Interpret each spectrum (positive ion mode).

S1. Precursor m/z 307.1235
# s (> 30 %)
122.0707 [C6H8N3+ loss of C8H11NO2S]
# m (10–30 %)
230.1382 188.0735 [C8H14NO2S+ loss of C6H5N3] 173.1238
# w (≤ 10 %)
200.0003 198.0469 177.0456 121.8898 111.0468 86.0969 [C5H12N+]
Result: Best ion formula, uncertain: C14H19N4O2S+. A better scan would help confirm this. Estimated probability 0.70. RT 0.9 min.
Ranked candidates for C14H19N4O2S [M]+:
- 25% CC(=O)OCCc1sc[n+](Cc2cnc(C)nc2N)c1C
- 75% not listed

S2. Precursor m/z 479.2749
# s (> 30 %)
479.2723 [precursor] 462.2477 [C25H36NO7+ loss of NH3] 418.2603 [C24H36NO5+ loss of CH3NO2]
# m (10–30 %)
477.2265 419.2666 347.2311 [C20H31N2O3+ loss of C5H8O4] 330.2049 [C20H28NO3+ loss of C5H11NO4] 286.2120 255.0967 [C11H15N2O5+] 123.0525
Result: Best ion formula, uncertain: C25H39N2O7+. Estimated probability 0.71. RT 4.5 min.

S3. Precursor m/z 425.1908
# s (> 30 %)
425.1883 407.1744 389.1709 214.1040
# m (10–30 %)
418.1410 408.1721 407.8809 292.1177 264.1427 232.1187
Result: Best ion formula, uncertain: C25H29O6+. A better scan would help confirm this. RT 2.3 min.

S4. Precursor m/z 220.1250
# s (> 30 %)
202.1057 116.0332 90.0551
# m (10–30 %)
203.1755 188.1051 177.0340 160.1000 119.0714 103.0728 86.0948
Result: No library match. No formula scored well. RT 1.8 min.

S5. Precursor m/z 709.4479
# s (> 30 %)
709.4462 [precursor] 177.1099 [C8H17O4+] 133.0848 [C6H13O3+] 89.0589 [C4H9O2+]
# m (10–30 %)
703.9066 703.4141 701.4341 700.9340 221.1363 [C10H21O5+] 144.0783 [C10H10N+]
Result: Best ion formula, uncertain: C34H65N2O13+. This ion alone may not settle the call. Estimated probability 0.78. RT 3.9 min.

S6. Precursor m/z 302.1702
# s (> 30 %)
143.1156 [C7H15N2O+ loss of C6H9NO4] 132.0647 [C5H10NO3+ loss of C8H14N2O2]
# m (10–30 %)
187.1021 171.1122 [C8H15N2O2+ loss of C5H9NO3] 159.1113 [C7H15N2O2+ loss of C6H9NO3]
# w (≤ 10 %)
283.1478 271.1425 185.1638 [C10H21N2O+ loss of C3H3NO4] 118.0889 102.0901 [C5H12NO+]
Result: Ion C13H24N3O5+, likely [M+H]+ of C13H23N3O5; structure open. Estimated probability 0.79. RT 2.1 min.
Ranked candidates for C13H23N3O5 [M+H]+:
- 22% CC(C)CC(NC(=O)CN)C(=O)N1CC(O)CC1C(=O)O
- 4% CCC(C)C(NC(=O)CN)C(=O)N1CC(O)CC1C(=O)O (in silico)
- 3% CC(N)C(=O)NC(C(=O)N1CC(O)CC1C(=O)O)C(C)C (in silico)
- 71% not listed

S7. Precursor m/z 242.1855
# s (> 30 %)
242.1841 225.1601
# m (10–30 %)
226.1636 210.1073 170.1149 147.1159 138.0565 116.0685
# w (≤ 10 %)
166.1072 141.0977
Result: Best ion formula, uncertain: C12H24N3O2+. A better scan would help confirm this. RT 2.0 min.

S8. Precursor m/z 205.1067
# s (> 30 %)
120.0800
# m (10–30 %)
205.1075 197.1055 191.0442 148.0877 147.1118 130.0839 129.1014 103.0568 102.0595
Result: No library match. No formula scored well. RT 1.9 min.

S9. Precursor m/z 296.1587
# s (> 30 %)
191.1176 [C11H15N2O+ loss of C3H7NO3] 136.0734 [C8H10NO+ loss of C6H12N2O3] 86.0956 [C5H12N+]
# m (10–30 %)
278.1418 237.1620 201.1234 [C9H17N2O3+ loss of C5H5NO] 167.0877 166.0899 147.0600 121.0797
Result: Ion C14H22N3O4+, likely [M+H]+ of C14H21N3O4; structure open. Estimated probability 0.72. RT 2.4 min.

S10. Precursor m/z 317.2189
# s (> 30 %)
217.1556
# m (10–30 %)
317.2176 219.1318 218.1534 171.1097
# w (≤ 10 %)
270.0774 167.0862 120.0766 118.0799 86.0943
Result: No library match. Ranked ion formulas (unconfirmed): C19H29N2O2+ (44% of fragment height). By mass alone: 86.0943 C5H12N+. RT 1.2 min.

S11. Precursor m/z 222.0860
# s (> 30 %)
222.0864 [precursor] 134.0605 [C8H8NO+ loss of C2H4N2O2]
# m (10–30 %)
204.0746 [C10H10N3O2+ loss of H2O] 137.0474
# w (≤ 10 %)
218.1542 192.0221 178.0906 163.1162 135.0617 79.0531 [C6H7+ loss of C4H5N3O3]
Result: Ion C10H12N3O3+, likely [M+H]+ of C10H11N3O3; structure open. A better scan would help confirm this. Estimated probability 0.87. RT 2.2 min.
Ranked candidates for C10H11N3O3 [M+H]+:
- 10% 4-(3-oxo-[1,2,4]triazolo[4,3-a]pyridin-2-yl)butanoic acid, O=C(O)CCCn1nc2ccccn2c1=O (in silico)
- 90% not listed

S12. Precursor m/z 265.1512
# s (> 30 %)
166.0849 [C9H12NO2+ loss of C5H9NO] 120.0803 [C8H10N+ loss of C6H11NO3]
# m (10–30 %)
167.0877 121.0833 100.0744 [C5H10NO+ loss of C9H11NO2]
# w (≤ 10 %)
122.0698
Result: [M+H]+ of C14H20N2O3; a weak lead is 2-(5-aminopentanoylamino)-3-phenylpropanoic acid, NCCCCC(=O)NC(Cc1ccccc1)C(=O)O or something close to it. Likely class: Carboxylic acids and derivatives. Estimated probability 0.52. RT 1.1 min.
Ranked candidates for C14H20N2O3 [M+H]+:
- 24% 2-(5-aminopentanoylamino)-3-phenylpropanoic acid, NCCCCC(=O)NC(Cc1ccccc1)C(=O)O
- 11% 2-(4-aminopentanoylamino)-3-phenylpropanoic acid, CC(N)CCC(=O)NC(Cc1ccccc1)C(=O)O
- 4% 2-[(4-amino-2-methylbutanoyl)amino]-3-phenylpropanoic acid, CC(CCN)C(=O)NC(Cc1ccccc1)C(=O)O
- 61% not listed

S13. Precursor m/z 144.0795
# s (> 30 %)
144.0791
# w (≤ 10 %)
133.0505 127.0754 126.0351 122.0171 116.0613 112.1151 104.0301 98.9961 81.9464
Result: Best ion formula, uncertain: C10H10N+. A better scan would help confirm this. RT 2.3 min.

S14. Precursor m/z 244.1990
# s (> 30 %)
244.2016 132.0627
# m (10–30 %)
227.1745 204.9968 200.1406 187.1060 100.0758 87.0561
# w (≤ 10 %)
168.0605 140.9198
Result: Best ion formula, uncertain: C12H26N3O2+. This ion alone may not settle the call. RT 1.4 min.

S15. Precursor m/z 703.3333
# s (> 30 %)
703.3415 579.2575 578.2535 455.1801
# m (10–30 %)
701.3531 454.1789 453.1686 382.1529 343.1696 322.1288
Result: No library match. No formula scored well. RT 4.4 min.

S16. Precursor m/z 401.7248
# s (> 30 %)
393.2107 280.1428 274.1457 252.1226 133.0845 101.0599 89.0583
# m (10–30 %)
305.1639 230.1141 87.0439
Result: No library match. No formula scored well. By mass alone: 89.0583 C4H9O2+, 87.0439 C4H7O2+. Possible markers: 89.0583 (polyethylene glycol unit). RT 3.3 min.

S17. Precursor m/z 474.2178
# s (> 30 %)
267.1684 [C14H23N2O3+] 189.0857 [C7H13N2O4+]
# m (10–30 %)
474.2158 [precursor] 472.2777 302.1785 [C12H24N5O4+ loss of C7H8O5] 268.1757 190.0815 [C6H12N3O4+] 167.0900 122.0684 86.0969 [C5H12N+]
Result: Ion C19H32N5O9+, likely [M+H]+ of C19H31N5O9; structure open. A better scan would help confirm this. Estimated probability 0.83. RT 2.2 min.

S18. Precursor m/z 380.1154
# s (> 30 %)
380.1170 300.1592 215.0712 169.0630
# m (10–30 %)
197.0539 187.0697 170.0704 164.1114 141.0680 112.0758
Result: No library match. No formula scored well. Losses from the precursor: SO3 to 300.1592. RT 4.0 min.

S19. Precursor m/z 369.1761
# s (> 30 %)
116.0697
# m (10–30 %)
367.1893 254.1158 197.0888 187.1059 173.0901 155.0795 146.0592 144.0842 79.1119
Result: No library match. Ranked ion formulas (unconfirmed): C16H25N4O6+ (63% of fragment height). By mass alone: 116.0697 C5H10NO2+. RT 2.4 min.

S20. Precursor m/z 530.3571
# s (> 30 %)
530.3576 [precursor] 528.3458 512.3485 [C30H46N3O4+ loss of H2O] 110.0726
# m (10–30 %)
527.3412 511.3350 510.3351 283.1698 [C19H23O2+] 156.0764 [C6H10N3O2+] 143.1030
Result: Best ion formula, uncertain: C30H48N3O5+. Estimated probability 0.55. RT 4.4 min.

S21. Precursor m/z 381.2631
# s (> 30 %)
345.2403 [C22H33O3+ loss of 2 H2O]
# m (10–30 %)
346.2386 327.2307 [C22H31O2+ loss of 3 H2O] 147.0785 [C10H11O+] 133.0639 [C9H9O+]
# w (≤ 10 %)
364.3076 321.2056 [C19H29O4+ loss of C3H8O] 151.0346 107.0473 [C7H7O+] 85.1000 [C6H13+]
Result: Ion C22H37O5+, likely [M+H]+ of C22H36O5; structure open. Estimated probability 0.76. RT 6.1 min.

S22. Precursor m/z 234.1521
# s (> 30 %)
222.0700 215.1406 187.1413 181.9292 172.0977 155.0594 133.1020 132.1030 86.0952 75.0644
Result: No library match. No formula scored well. By mass alone: 132.1030 C6H14NO2+, 86.0952 C5H12N+. Possible markers: 86.0952 (leucine or isoleucine immonium). RT 1.6 min.

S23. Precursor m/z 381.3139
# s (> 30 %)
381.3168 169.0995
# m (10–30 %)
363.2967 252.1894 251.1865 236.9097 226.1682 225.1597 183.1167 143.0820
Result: Ion formula C27H41O+; adduct and structure open. May be an in-source fragment. RT 5.4 min.

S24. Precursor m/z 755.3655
# s (> 30 %)
343.1639 [C24H23O2+] 268.1327
# m (10–30 %)
755.3722 [precursor] 591.3113 [C32H47O10+ loss of C2H12O8] 568.2834 346.2019 344.1648 301.1536 [C22H21O+] 280.1319 269.1375
Result: Best ion formula, uncertain: C34H59O18+. A better scan would help confirm this. Estimated probability 0.83. RT 4.2 min.

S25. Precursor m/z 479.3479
# s (> 30 %)
479.3449 [precursor] 461.3358 [C27H45N2O4+ loss of H2O] 444.3291 443.3313 426.3034
# m (10–30 %)
462.3343 286.1183 149.0942 [C10H13O+] 133.0883 93.0687 [C7H9+]
Result: Best ion formula, uncertain: C27H47N2O5+. Estimated probability 0.53. RT 4.4 min.

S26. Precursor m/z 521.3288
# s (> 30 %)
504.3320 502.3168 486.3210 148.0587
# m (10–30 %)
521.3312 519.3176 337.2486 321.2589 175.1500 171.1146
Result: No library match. No formula scored well. RT 4.8 min.

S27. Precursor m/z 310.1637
# s (> 30 %)
251.0904 [C13H15O5+ loss of C3H9N]
# m (10–30 %)
310.1667 [precursor] 280.1201 225.0762 [C11H13O5+ loss of C5H11N]
# w (≤ 10 %)
275.0907 252.0942 231.0596 217.1482 181.0456 147.0448 [C9H7O2+ loss of C7H17NO3]
Result: Best ion formula, uncertain: C16H24NO5+. Likely class: Cinnamic acids and derivatives. Estimated probability 0.88. RT 2.7 min.

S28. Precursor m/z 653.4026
# s (> 30 %)
204.0840 [C8H14NO5+]
# m (10–30 %)
222.0962 [C8H16NO6+] 186.0768 [C8H12NO4+] 144.0640 [C6H10NO3+] 138.0530 [C7H8NO2+] 133.0835 89.0591
# w (≤ 10 %)
221.1364 205.0860 168.0675
Result: Ion C34H57N2O10+, likely [M+H]+ of C34H56N2O10; structure open. A better scan would help confirm this. Estimated probability 0.78. RT 4.0 min.
Ranked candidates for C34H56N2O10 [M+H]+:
- 28% CC(=O)NC1C(OC2CC3CC(O)CCC3(C)C3CCC4(C)C(C(C)CCC(=O)NCC(=O)O)CCC4C23)OC(CO)C(O)C1O
- 28% CC(=O)NC1C(OC2CCC3(C)C(C2)CC(O)C2C3CCC3(C)C(C(C)CCC(=O)NCC(=O)O)CCC23)OC(CO)C(O)C1O
- 8% CC(=O)NC1C(OC2CCC3(C)C(CCC4C3CC(O)C3(C)C(C(C)CCC(=O)NCC(=O)O)CCC43)C2)OC(CO)C(O)C1O
- 36% not listed

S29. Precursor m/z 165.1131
# s (> 30 %)
165.1124 [precursor] 124.0856 [C6H10N3+ loss of C2H3N]
# m (10–30 %)
148.0893 125.0692 83.0637
# w (≤ 10 %)
147.0946 124.1110 123.0947 119.0618 84.0442
Result: Best ion formula, uncertain: C8H13N4+. A better scan would help confirm this. Estimated probability 0.89. RT 10.5 min.

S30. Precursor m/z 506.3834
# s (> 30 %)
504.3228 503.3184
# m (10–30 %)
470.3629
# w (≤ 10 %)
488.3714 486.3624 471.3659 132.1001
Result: Best ion formula, uncertain: C30H52NO5+. Much of the strong signal is not assigned to this ion. RT 5.7 min.

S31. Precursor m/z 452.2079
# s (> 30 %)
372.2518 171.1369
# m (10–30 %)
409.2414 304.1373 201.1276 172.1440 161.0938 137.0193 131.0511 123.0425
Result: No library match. No formula scored well. Losses from the precursor: SO3 to 372.2518. RT 5.1 min.

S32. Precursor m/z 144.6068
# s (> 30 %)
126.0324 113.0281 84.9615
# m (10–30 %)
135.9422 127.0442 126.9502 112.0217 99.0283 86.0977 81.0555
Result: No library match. No formula scored well. RT 1.1 min.

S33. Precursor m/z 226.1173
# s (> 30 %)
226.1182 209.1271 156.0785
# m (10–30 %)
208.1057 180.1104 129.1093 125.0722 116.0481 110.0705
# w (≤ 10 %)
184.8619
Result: Ion C10H16N3O3+, likely [M+H]+ of C10H15N3O3; structure open. RT 0.7 min.

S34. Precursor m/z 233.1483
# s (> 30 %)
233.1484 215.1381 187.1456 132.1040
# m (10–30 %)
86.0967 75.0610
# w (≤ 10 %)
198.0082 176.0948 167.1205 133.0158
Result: Ion C10H21N2O4+, likely [M+H]+ of C10H20N2O4; structure open. RT 1.8 min.

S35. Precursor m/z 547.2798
# s (> 30 %)
274.1430 [C16H20NO3+]
# m (10–30 %)
275.1487 189.0552 [C11H9O3+] 177.1106 133.0853 89.0595
# w (≤ 10 %)
510.3295 243.1517 221.1416 124.0814
Result: Best ion formula, uncertain: C32H39N2O6+. A better scan would help confirm this. Estimated probability 0.89. RT 4.0 min.

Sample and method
Sample origin: Homo sapiens
Instrument: maXis
Study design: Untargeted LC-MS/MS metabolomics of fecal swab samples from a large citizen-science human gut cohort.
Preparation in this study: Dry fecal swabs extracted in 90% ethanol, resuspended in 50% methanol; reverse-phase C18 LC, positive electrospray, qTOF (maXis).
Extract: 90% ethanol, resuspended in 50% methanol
Material: feces
Clinical group: unhealthy (not otherwise specified)
Title: AmericanGut3K dataset
Tags: Fecal
